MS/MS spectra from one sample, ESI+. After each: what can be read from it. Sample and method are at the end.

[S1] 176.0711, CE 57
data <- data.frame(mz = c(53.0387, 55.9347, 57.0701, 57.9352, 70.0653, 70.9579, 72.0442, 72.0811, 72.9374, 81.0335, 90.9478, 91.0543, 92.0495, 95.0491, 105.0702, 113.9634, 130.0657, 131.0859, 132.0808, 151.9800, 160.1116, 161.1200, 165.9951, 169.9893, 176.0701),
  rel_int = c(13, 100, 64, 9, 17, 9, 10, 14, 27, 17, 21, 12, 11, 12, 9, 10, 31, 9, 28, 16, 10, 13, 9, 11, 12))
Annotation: C10H10NO2+; most likely C10H9NO2 as [M+H]+. No structure assigned. RT 68 s.

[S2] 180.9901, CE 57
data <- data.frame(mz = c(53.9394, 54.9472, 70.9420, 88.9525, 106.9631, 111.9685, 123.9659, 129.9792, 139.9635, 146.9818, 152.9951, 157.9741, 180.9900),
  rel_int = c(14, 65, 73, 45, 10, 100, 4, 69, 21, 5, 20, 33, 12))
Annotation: Reads as inorganic or metal-containing ion. Confidence 0.80. RT 129 s.

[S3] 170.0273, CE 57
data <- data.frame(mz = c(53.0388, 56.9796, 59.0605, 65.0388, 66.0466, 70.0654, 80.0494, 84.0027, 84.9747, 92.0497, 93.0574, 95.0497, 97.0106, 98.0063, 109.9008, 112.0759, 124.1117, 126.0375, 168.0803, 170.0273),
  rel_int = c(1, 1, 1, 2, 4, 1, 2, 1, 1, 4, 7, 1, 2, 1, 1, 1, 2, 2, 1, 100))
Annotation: Ion formula probably C7H8NO2S+. The call may need more than this one scan. Confidence 0.78. RT 388 s.
Peak assignments: 53.0388 C4H5+; 56.9796 C2HS+; 65.0388 C5H5+; 70.0654 C4H8N+ (C3O2S lost); 80.0494 C5H6N+ (C2H2O2S lost); 84.9747 C3HOS+ (C4H7NO lost); 92.0497 C6H6N+ (CH2O2S lost); 93.0574 C6H7N+•; 95.0497 C6H7O+ (CHNOS lost); 97.0106 C5H5S+ (C2H3NO2 lost); 98.0063 C4H4NS+ (C3H4O2 lost); 126.0375 C6H8NS+ (CO2 lost); 170.0273 C7H8NO2S+ precursor

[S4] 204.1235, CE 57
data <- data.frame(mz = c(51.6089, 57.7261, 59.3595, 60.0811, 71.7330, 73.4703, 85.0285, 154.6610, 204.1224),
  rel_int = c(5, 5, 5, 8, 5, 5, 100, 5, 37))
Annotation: The ion is C9H18NO4+. Confidence 1.00. RT 426 s.
Peak assignments: 60.0811 C3H10N+; 85.0285 C4H5O2+; 204.1224 C9H18NO4+ precursor

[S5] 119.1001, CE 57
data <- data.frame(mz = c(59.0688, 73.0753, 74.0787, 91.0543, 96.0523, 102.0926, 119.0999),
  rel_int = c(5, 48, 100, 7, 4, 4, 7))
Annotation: Losses from the precursor: CH3NO to 74.0787. The spectrum may be mixed. RT 429 s.

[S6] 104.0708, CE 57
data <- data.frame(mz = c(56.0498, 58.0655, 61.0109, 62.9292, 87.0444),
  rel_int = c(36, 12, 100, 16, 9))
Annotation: C4H10NO2+; most likely C4H9NO2 as [M+H]+. No structure assigned. Much of the strong signal is not assigned to this ion. The spectrum may be mixed. RT 443 s.

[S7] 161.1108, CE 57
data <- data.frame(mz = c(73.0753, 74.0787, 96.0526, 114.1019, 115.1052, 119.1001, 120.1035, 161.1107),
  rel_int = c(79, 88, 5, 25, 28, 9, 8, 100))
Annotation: Losses from the precursor: C2H2O to 119.1001, CH2O2 to 115.1052. RT 444 s.

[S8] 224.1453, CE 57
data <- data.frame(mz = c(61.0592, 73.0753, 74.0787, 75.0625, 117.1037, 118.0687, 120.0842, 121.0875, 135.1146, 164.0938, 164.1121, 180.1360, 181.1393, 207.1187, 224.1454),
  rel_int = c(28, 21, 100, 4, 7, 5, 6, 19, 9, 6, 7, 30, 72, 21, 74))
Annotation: Losses from the precursor: NH3 to 207.1187, HNCO to 181.1393. RT 512 s.

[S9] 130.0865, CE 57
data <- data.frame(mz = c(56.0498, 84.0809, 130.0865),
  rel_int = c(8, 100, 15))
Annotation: C6H12NO2+; most likely C6H11NO2 as [M+H]+. No structure assigned. Class: Carboxylic acids and derivatives. Confidence 0.77. RT 571 s.
Chance of each structure for C6H11NO2 [M+H]+: Pipecolic acid, O=C(O)C1CCCCN1 27%; 2-(aziridin-1-yl)butanoic acid, CCC(C(=O)O)N1CC1 3%; something else 70%
Peak assignments: 56.0498 C3H6N+ (C3H6O2 lost); 84.0809 C5H10N+ (CH2O2 lost); 130.0865 C6H12NO2+ precursor

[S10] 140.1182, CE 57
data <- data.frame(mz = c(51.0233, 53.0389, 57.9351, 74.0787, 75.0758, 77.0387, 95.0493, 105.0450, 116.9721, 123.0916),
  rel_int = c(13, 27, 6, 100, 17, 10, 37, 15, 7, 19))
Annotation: Losses from the precursor: NH3 to 123.0916. Small ions: 123.0916 C7H11N2+, 53.0389 C4H5+, 51.0233 C4H3+. RT 575 s.

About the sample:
Organism listed for the study: Eggerthella lenta
Instrument: Thermo Q Exactive HF hybrid Orbitrap
Sample metadata: chromatography: HILIC; ACQUITY UPLC BEH Amide (150 x 2.1mm,1.7um); time point: TP3; material: Bacterial culture supernatant; time: 44; sample: HR_2243_TP3i_1
Title: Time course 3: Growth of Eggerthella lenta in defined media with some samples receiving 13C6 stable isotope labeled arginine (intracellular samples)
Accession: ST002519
